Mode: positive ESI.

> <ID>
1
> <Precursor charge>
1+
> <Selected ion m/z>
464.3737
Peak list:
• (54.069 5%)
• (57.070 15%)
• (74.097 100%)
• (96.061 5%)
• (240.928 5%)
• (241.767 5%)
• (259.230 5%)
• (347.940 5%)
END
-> Tentative composition C28H50NO4+. Eluted at 6.5 min.
Fragment ions: 57.070: C4H9+; 74.097: C4H12N+

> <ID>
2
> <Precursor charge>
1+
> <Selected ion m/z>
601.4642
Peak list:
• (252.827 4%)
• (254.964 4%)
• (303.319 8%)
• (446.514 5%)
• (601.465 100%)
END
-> Tentative composition C32H66NaO8+. Another ion of the same compound would help confirm this. Eluted at 6.6 min.

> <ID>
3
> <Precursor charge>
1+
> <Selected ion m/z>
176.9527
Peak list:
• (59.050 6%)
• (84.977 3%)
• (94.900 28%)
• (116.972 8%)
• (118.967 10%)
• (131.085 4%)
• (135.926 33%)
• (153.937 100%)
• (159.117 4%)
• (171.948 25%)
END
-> Likely inorganic or metal-containing ion. Eluted at 8.2 min.

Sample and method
The study covers: Botrytis cinerea, Bacillus subtilis
Instrument: Q Exactive HF
Preparation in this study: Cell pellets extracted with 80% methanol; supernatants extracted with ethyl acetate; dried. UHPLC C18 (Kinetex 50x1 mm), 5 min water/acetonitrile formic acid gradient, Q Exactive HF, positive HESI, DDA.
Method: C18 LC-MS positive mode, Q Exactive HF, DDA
Study: Botrytis-Bacillus - Interaction
